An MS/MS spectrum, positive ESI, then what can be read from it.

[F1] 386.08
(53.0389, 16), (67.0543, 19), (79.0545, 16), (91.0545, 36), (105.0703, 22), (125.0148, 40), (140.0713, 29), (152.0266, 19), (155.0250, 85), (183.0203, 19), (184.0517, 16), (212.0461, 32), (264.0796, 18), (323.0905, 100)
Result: Fragments with one fitting formula: 105.0703 C8H9+, 91.0545 C7H7+, 79.0545 C6H7+, 67.0543 C5H7+, 53.0389 C4H5+. Eluted at 242 s.

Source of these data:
Species: Homo sapiens
Mass spectrometer: Q Exactive
Extract: chloroform/methanol/water (1:3:1)
Method: pHILIC, Q Exactive, positive mode MS/MS
Clinical group: resistant hypertension patients
Material: urine
Smoking: ExSmoker
Study: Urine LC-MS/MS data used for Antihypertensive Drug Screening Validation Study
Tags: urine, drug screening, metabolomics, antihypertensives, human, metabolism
